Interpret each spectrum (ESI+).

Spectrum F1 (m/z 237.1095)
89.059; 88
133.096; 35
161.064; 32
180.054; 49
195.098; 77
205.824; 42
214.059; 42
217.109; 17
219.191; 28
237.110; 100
The ion is C11H18NaO4+. This ion alone may not settle the call. Retention 3.9 min.

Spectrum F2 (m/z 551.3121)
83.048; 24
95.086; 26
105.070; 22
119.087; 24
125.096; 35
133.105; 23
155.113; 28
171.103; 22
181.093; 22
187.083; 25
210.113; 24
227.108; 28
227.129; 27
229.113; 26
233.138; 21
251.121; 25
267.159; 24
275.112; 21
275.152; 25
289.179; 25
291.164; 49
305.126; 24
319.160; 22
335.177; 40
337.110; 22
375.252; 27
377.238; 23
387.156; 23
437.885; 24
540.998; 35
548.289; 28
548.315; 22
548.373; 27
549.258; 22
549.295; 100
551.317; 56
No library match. No confident formula. By mass alone: 119.087 C9H11+, 105.070 C8H9+, 95.086 C7H11+. Retention 4.9 min.

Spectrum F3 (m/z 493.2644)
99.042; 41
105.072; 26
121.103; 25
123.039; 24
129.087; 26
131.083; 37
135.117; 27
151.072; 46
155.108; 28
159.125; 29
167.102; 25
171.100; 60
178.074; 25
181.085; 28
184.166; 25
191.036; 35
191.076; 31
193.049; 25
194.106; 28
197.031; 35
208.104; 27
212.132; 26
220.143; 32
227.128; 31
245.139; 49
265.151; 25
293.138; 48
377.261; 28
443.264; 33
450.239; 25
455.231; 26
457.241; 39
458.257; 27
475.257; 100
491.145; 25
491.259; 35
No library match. Candidate ion formulas, none certain: C24H37N4O7+ (score 0.24, explains 91%). Mass differences fit 2 H2O to 457.241. By mass alone: 135.117 C10H15+. Retention 4.1 min.

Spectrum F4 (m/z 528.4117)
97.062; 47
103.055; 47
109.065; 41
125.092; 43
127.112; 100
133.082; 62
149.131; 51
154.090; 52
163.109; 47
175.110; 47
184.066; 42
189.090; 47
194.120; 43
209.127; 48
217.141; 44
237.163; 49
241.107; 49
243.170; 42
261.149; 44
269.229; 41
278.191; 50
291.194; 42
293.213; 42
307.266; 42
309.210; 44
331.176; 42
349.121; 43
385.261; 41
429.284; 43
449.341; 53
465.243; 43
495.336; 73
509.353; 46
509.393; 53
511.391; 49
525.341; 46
The ion is C26H58NO9+. This scan alone may not settle the call. Much of the strong signal is not assigned to this ion. Retention 6.1 min.

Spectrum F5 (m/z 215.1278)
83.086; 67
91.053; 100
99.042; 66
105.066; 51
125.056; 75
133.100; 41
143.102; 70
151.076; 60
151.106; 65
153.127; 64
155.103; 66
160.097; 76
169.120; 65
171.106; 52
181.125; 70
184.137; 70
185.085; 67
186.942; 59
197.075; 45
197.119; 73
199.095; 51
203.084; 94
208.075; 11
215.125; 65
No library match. No confident formula. Mass differences fit C5H8O4 to 83.086. By mass alone: 83.086 C6H11+. Retention 3.2 min.

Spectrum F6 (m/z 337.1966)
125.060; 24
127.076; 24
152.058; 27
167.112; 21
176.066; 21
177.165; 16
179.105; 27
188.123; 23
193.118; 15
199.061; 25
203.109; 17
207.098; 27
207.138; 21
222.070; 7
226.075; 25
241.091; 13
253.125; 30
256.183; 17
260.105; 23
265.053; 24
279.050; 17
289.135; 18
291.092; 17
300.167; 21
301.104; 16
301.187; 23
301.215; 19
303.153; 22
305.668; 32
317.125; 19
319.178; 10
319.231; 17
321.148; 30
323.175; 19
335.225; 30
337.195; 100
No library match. No confident formula. By mass alone: 127.076 C7H11O2+, 125.060 C7H9O2+. Retention 4.1 min.

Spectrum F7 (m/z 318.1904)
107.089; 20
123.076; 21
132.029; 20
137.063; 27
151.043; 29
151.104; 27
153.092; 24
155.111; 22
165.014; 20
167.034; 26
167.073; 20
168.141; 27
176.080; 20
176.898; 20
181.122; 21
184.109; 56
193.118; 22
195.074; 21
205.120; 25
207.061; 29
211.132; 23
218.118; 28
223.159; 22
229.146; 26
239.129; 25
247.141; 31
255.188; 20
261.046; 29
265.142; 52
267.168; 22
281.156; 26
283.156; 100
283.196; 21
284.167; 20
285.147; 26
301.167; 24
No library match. Candidate ion formulas, none certain: C15H28NO6+ (score 0.59, explains 59%). Assuming C15H28NO6+: peaks explained: 283.156 C15H23O5+, 265.142 C15H21O4+, 239.129 C13H19O4+, 218.118 C13H16NO2+, 211.132 C12H19O3+, 181.122 C11H17O2+, 167.034 C8H7O4+, 153.092 C9H13O2+. Retention 2.9 min.

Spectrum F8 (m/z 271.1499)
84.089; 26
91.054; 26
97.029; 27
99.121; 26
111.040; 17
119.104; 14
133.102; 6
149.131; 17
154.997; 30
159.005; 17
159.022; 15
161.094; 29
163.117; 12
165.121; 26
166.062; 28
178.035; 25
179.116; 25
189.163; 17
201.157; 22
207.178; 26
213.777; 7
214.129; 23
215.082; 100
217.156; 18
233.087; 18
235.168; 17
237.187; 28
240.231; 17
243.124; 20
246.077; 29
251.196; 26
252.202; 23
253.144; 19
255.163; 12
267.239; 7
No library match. No confident formula. By mass alone: 133.102 C10H13+, 91.054 C7H7+. Retention 4.8 min.

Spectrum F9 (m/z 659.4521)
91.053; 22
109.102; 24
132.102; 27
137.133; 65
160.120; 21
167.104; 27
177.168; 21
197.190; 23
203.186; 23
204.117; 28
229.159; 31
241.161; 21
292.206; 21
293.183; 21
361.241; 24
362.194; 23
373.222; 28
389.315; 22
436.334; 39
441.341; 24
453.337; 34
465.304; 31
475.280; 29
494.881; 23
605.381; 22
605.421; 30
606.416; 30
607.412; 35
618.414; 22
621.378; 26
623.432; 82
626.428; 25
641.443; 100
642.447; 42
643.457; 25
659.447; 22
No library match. Candidate ion formulas, none certain: C40H59N4O4+ (score 0.13, explains 91%). Mass differences fit H2O to 641.443, 2 H2O to 623.432, 3 H2O to 605.421. By mass alone: 137.133 C10H17+, 109.102 C8H13+. Retention 6.2 min.

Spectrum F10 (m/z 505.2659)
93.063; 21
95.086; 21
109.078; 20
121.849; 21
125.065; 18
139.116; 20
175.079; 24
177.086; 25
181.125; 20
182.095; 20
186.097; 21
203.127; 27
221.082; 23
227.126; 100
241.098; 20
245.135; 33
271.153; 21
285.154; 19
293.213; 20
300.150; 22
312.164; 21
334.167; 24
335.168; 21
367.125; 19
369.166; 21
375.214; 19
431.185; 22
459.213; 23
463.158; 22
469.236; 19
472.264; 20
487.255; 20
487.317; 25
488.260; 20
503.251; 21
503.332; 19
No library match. No confident formula. Mass differences fit H2O to 487.255. By mass alone: 95.086 C7H11+. Retention 4.3 min.

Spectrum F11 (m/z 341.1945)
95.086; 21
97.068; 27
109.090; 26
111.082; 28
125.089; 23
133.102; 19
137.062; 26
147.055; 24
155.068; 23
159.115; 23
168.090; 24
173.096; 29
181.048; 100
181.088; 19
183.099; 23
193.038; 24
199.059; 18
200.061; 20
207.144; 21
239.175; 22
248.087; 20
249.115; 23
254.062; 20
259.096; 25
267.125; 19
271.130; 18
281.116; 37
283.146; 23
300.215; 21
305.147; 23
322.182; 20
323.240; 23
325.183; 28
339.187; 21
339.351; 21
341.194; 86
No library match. No confident formula. By mass alone: 133.102 C10H13+, 95.086 C7H11+. Retention 2.9 min.

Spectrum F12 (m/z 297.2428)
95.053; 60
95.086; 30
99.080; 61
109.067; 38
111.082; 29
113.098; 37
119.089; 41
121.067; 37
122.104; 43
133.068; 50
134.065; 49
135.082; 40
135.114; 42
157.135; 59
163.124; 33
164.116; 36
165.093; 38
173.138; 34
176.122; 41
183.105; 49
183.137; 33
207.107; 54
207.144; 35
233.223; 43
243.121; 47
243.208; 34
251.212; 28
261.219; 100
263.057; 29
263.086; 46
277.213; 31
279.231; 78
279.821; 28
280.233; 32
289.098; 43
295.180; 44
The ion is C18H33O3+. Much of the strong signal is not assigned to this ion. Retention 5.1 min.

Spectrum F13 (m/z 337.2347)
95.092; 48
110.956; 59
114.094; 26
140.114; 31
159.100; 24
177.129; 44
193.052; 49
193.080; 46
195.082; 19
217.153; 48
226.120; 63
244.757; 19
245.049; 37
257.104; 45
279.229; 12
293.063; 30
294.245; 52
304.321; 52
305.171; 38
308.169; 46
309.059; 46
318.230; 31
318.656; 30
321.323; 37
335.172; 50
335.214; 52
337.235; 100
The ion is C18H34NaO4+. This ion alone may not settle the call. Much of the strong signal is not assigned to this ion. Retention 5.5 min.

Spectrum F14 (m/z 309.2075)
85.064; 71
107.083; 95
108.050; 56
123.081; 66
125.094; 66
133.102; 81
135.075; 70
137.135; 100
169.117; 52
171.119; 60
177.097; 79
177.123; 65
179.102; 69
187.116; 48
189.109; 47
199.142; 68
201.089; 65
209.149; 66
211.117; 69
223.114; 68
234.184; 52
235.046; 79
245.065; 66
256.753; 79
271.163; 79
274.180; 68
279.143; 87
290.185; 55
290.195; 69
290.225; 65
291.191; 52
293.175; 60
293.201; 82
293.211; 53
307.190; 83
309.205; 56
Tentative composition C18H29O4+. This scan alone may not settle the call. Much of the strong signal is not assigned to this ion. Retention 4.9 min.

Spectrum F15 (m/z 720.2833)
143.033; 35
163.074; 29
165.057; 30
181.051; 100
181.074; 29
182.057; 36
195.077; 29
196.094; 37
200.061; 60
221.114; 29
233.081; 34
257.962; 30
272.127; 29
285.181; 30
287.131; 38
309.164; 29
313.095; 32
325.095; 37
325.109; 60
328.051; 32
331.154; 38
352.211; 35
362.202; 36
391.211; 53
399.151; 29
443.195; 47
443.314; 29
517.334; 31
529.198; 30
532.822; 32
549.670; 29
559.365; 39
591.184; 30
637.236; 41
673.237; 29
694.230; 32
Tentative composition C35H46NO15+. This scan alone may not settle the call. Estimated probability 0.83. Retention 3.6 min.
Assigned peaks: m/z 143.033 C6H7O4+; m/z 165.057 C12H7N+•; m/z 181.051 C12H7NO+•; m/z 181.074 C9H11NO3+•; m/z 233.081 C13H13O4+; m/z 272.127 C16H18NO3+; m/z 287.131 C20H17NO+•; m/z 309.164 C24H21+; m/z 313.095 C17H15NO5+•; m/z 325.095 C18H15NO5+•; m/z 325.109 C19H17O5+; m/z 328.051 C9H14NO12+; m/z 331.154 C19H23O5+; m/z 352.211 C19H30NO5+; m/z 362.202 C28H26+•; m/z 391.211 C22H31O6+; m/z 399.151 C15H27O12+; m/z 443.195 C24H29NO7+•; m/z 529.198 C20H35NO15+•; m/z 591.184 C32H31O11+ (loss of C3H15NO4); m/z 637.236 C30H39NO14+•; m/z 673.237 C33H39NO14+•

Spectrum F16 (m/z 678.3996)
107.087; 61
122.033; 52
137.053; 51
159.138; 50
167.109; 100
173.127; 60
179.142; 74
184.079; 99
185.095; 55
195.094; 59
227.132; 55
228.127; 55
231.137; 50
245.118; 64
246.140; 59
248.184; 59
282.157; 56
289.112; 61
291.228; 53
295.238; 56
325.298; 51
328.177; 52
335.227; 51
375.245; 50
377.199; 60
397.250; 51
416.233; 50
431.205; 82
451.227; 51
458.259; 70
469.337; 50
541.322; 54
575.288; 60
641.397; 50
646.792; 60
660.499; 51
Tentative composition C33H58NO13+. The selected precursor is its M+2 isotope peak. Retention 5.5 min.

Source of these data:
Study organism: Homo sapiens
Mass spectrometer: maXis
Preparation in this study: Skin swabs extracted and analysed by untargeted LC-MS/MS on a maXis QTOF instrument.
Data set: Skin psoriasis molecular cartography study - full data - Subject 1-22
